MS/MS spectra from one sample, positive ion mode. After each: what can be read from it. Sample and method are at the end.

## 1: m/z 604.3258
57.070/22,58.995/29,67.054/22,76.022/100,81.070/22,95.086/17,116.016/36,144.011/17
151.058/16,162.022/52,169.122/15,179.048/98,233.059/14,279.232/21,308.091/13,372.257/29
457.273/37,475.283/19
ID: C28H50N3O9S+; most likely C28H49N3O9S as [M+H]+. No structure assigned. Class: Carboxylic acids and derivatives. Confidence 0.80. Retention time: 158 s.
Assigned peaks: 475.283 = C23H43N2O6S+ (C5H7NO3 lost); 457.273 = C23H41N2O5S+ (C5H9NO4 lost); 372.257 = C20H38NO3S+; 279.232 = C18H31O2+; 169.122 = C10H17O2+; 162.022 = C5H8NO3S+; 151.058 = C9H11S+; 144.011 = C5H6NO2S+; 116.016 = C4H6NOS+; 95.086 = C7H11+; 81.070 = C6H9+; 76.022 = C2H6NS+; 67.054 = C5H7+; 58.995 = C2H3S+; 57.070 = C4H9+

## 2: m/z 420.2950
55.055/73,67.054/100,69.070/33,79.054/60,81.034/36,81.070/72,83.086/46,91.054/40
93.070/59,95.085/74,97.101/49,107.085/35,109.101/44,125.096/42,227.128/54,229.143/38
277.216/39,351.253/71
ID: Best ion formula, uncertain: C21H42NO7+. Confidence 0.68. Retention time: 166 s.
Assigned peaks: 277.216 = C18H29O2+ (C3H13NO5 lost); 229.143 = C12H21O4+ (C9H21NO3 lost); 227.128 = C12H19O4+ (C9H23NO3 lost); 125.096 = C8H13O+; 109.101 = C8H13+; 107.085 = C8H11+; 97.101 = C7H13+; 95.085 = C7H11+; 93.070 = C7H9+; 91.054 = C7H7+; 83.086 = C6H11+; 81.070 = C6H9+; 81.034 = C5H5O+; 79.054 = C6H7+; 69.070 = C5H9+; 67.054 = C5H7+; 55.055 = C4H7+

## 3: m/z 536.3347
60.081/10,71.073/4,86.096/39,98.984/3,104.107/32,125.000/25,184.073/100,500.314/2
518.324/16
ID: Tentatively the lipid LPC 18:2;O (C26H50NO8P, [M+H]+). Confidence 0.94. Retention time: 161 s.
Assigned peaks: 518.324 = C26H49NO7P+ (H2O lost); 184.073 = C5H15NO4P+; 125.000 = C2H6O4P+; 104.107 = C5H14NO+; 86.096 = C5H12N+; 60.081 = C3H10N+

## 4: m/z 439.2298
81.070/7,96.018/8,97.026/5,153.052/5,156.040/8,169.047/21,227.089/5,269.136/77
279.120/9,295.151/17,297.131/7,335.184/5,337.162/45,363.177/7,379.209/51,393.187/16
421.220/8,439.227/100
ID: Mass differences fit H2O to 421.220, C2H4O2 to 379.209. Tentative formulas, best first: C21H36NaO8+ (94% of fragment height). The first would be C21H36O8 as [M+Na]+. If C21H36NaO8+: fragments: 421.220 C21H34NaO7+, 379.209 C19H32NaO6+, 363.177 C18H28NaO6+, 337.162 C16H26NaO6+, 335.184 C17H28NaO5+, 297.131 C13H22NaO6+, 295.151 C14H24NaO5+, 279.120 C13H20NaO5+, 269.136 C12H22NaO5+, 227.089 C9H16NaO5+, 169.047 C6H10NaO4+, 153.052 C6H10NaO3+, 97.026 C3H6NaO2+, 81.070 C6H9+. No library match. Retention time: 162 s.

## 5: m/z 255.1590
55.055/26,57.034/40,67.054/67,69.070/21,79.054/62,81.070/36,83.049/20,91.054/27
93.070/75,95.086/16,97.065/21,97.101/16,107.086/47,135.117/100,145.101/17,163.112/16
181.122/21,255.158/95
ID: C14H23O4+; most likely C14H22O4 as [M+H]+. No structure assigned. Confidence 0.72. Retention time: 168 s.
Assigned peaks: 255.158 = precursor; 181.122 = C11H17O2+ (C3H6O2 lost); 163.112 = C11H15O+ (C3H8O3 lost); 145.101 = C11H13+ (C3H10O4 lost); 135.117 = C10H15+ (C4H8O4 lost); 107.086 = C8H11+ (C6H12O4 lost); 97.101 = C7H13+ (C7H10O4 lost); 97.065 = C6H9O+ (C8H14O3 lost); 95.086 = C7H11+ (C7H12O4 lost); 93.070 = C7H9+ (C7H14O4 lost); 91.054 = C7H7+ (C7H16O4 lost); 83.049 = C5H7O+ (C9H16O3 lost); 81.070 = C6H9+ (C8H14O4 lost); 79.054 = C6H7+ (C8H16O4 lost); 69.070 = C5H9+ (C9H14O4 lost); 67.054 = C5H7+ (C9H16O4 lost); 57.034 = C3H5O+ (C11H18O3 lost); 55.055 = C4H7+

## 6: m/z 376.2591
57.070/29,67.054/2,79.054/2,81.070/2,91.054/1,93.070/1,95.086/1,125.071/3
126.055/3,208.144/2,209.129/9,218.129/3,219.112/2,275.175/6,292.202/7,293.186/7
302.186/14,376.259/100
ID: [M+H]+ of C21H33N3O3, probably CC(C)(C)C(=O)Nc1cc(NC(=O)C(C)(C)C)cc(NC(=O)C(C)(C)C)c1. Confidence 0.73. Retention time: 169 s.
Assigned peaks: 376.259 = precursor; 302.186 = C17H24N3O2+ (C4H10O lost); 293.186 = C16H25N2O3+ (C5H9N lost); 292.202 = C16H26N3O2+ (*Nc1cc(NC(=O)C(C)(C)C)cc(NC(=O)C(C)(C)C)c1); 275.175 = C16H23N2O2+ (*c1cc(NC(=O)C(C)(C)C)cc(NC(=O)C(C)(C)C)c1); 219.112 = C12H15N2O2+ (C9H19NO lost); 218.129 = C12H16N3O+ (C9H18O2 lost); 209.129 = C11H17N2O2+ (C10H17NO lost); 208.144 = C11H18N3O+ (C10H16O2 lost); 126.055 = C6H8NO2+; 125.071 = C6H9N2O+; 95.086 = C7H11+; 93.070 = C7H9+; 91.054 = C7H7+; 81.070 = C6H9+; 79.054 = C6H7+; 67.054 = C5H7+; 57.070 = C4H9+ (*C(C)(C)C)
Structure candidates for C21H33N3O3 [M+H]+, most likely first: CC(C)(C)C(=O)Nc1cc(NC(=O)C(C)(C)C)cc(NC(=O)C(C)(C)C)c1: 0.73; other: 0.27

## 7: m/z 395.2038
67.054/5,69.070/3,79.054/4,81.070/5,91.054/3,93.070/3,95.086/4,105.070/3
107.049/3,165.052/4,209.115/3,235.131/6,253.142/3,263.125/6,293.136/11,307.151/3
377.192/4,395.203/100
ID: Best ion formula, uncertain: C19H32NaO7+. Confidence 0.54. Retention time: 160 s.
Assigned peaks: 395.203 = precursor; 307.151 = C15H24NaO5+ (C4H8O2 lost); 293.136 = C14H22NaO5+ (C5H10O2 lost); 263.125 = C13H20NaO4+ (C6H12O3 lost); 253.142 = C12H22NaO4+ (C7H10O3 lost); 235.131 = C12H20NaO3+ (C7H12O4 lost); 209.115 = C10H18NaO3+ (C9H14O4 lost); 165.052 = C7H10NaO3+; 107.049 = C7H7O+; 105.070 = C8H9+; 95.086 = C7H11+; 93.070 = C7H9+; 91.054 = C7H7+; 81.070 = C6H9+; 79.054 = C6H7+; 69.070 = C5H9+; 67.054 = C5H7+

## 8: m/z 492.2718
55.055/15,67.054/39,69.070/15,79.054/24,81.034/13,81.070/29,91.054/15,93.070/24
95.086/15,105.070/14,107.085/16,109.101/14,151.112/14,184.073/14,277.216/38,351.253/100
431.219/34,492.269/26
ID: Best ion formula, uncertain: C23H43NO8P+. Class: Glycerophospholipids. Confidence 0.78. Retention time: 164 s.
Assigned peaks: 492.269 = precursor; 431.219 = C21H36O7P+ (C2H7NO lost); 351.253 = C21H35O4+ (C2H8NO4P lost); 277.216 = C18H29O2+; 184.073 = C5H15NO4P+; 151.112 = C10H15O+; 109.101 = C8H13+; 107.085 = C8H11+; 105.070 = C8H9+; 95.086 = C7H11+; 93.070 = C7H9+; 91.054 = C7H7+; 81.070 = C6H9+; 81.034 = C5H5O+; 79.054 = C6H7+; 69.070 = C5H9+; 67.054 = C5H7+; 55.055 = C4H7+

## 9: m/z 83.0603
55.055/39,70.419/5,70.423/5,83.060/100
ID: The ion is C4H7N2+. This scan alone may not settle the call. Retention time: 162 s.

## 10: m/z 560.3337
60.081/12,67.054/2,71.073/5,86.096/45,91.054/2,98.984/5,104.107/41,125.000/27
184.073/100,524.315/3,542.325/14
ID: C28H51NO8P+; most likely C28H50NO8P as [M+H]+. No structure assigned. Class: Glycerophospholipids. Confidence 0.99. Retention time: 162 s.
Assigned peaks: 542.325 = C28H49NO7P+ (H2O lost); 184.073 = C5H15NO4P+; 125.000 = C2H6O4P+; 104.107 = C5H14NO+; 98.984 = H4O4P+; 86.096 = C5H12N+; 60.081 = C3H10N+

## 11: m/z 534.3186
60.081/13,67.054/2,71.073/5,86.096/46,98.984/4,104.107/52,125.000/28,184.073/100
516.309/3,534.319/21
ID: Probably PC 18:2, C26H48NO8P, as [M+H]+. Confidence 0.72. Retention time: 163 s.
Assigned peaks: 534.319 = precursor; 184.073 = C5H15NO4P+; 125.000 = C2H6O4P+; 104.107 = C5H14NO+; 86.096 = C5H12N+; 60.081 = C3H10N+

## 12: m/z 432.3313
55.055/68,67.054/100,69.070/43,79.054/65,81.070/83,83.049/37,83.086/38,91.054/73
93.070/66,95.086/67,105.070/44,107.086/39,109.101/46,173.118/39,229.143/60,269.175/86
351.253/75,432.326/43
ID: Tentative formulas, best first: C23H46NO6+ (86% of fragment height). If C23H46NO6+: peaks explained: 351.253 C21H35O4+, 229.143 C12H21O4+, 173.118 C9H17O3+, 109.101 C8H13+, 107.086 C8H11+, 105.070 C8H9+, 95.086 C7H11+, 93.070 C7H9+, 91.054 C7H7+, 83.086 C6H11+, 83.049 C5H7O+, 81.070 C6H9+, 79.054 C6H7+, 69.070 C5H9+, 67.054 C5H7+, 55.055 C4H7+. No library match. Retention time: 166 s.

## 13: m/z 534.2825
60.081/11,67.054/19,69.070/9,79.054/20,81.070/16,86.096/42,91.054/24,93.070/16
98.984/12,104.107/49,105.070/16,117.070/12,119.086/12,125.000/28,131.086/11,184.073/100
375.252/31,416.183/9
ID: Tentative formulas, best first: C25H45NO9P+ (100% of fragment height); C30H41NNaO6+ (100% of fragment height). The first would be C25H44NO9P as [M+H]+. If C25H45NO9P+: peaks explained: 416.183 C19H31NO7P+, 375.252 C23H35O4+, 184.073 C5H15NO4P+, 131.086 C10H11+, 125.000 C2H6O4P+, 119.086 C9H11+, 117.070 C9H9+, 105.070 C8H9+, 104.107 C5H14NO+, 98.984 H4O4P+, 93.070 C7H9+, 91.054 C7H7+, 86.096 C5H12N+, 81.070 C6H9+, 79.054 C6H7+, 69.070 C5H9+, 67.054 C5H7+, 60.081 C3H10N+. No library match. Retention time: 158 s.

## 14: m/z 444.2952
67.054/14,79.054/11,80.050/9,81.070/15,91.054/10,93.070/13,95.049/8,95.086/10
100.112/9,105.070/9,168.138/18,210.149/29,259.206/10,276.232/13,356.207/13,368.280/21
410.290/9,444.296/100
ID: Tentative formulas, best first: C23H42NO7+ (95% of fragment height). If C23H42NO7+: peaks explained: 368.280 C21H38NO4+, 356.207 C18H30NO6+, 276.232 C18H30NO+, 210.149 C12H20NO2+, 168.138 C10H18NO+, 105.070 C8H9+, 95.086 C7H11+, 95.049 C6H7O+, 93.070 C7H9+, 91.054 C7H7+, 81.070 C6H9+, 79.054 C6H7+, 67.054 C5H7+. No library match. Retention time: 168 s.

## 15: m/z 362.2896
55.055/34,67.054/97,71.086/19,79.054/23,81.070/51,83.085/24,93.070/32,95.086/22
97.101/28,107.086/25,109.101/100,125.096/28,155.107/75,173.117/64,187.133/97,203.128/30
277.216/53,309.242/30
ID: C19H40NO5+; most likely C19H36O5 as [M+NH4]+. No structure assigned. Class: Fatty Acyls. Confidence 0.99. Retention time: 165 s.
Assigned peaks: 309.242 = C19H33O3+ (2 H2O + NH3 lost); 277.216 = C18H29O2+ (CH11NO3 lost); 203.128 = C10H19O4+ (C9H21NO lost); 187.133 = C10H19O3+ (C9H21NO2 lost); 173.117 = C9H17O3+ (C10H23NO2 lost); 155.107 = C9H15O2+; 125.096 = C8H13O+; 109.101 = C8H13+; 107.086 = C8H11+; 97.101 = C7H13+; 95.086 = C7H11+; 93.070 = C7H9+; 83.085 = C6H11+; 81.070 = C6H9+; 79.054 = C6H7+; 71.086 = C5H11+; 67.054 = C5H7+; 55.055 = C4H7+

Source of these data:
Sample origin: Mus musculus
Instrument: Q Exactive
Preparation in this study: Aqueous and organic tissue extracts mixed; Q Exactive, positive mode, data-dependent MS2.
Extract: aqueous and organic extracts mixed
Material: oesophagus tissue
Method: Q Exactive, positive mode, ddMS2
Data set: Mice GIMap Oesophagus Positive
Accession: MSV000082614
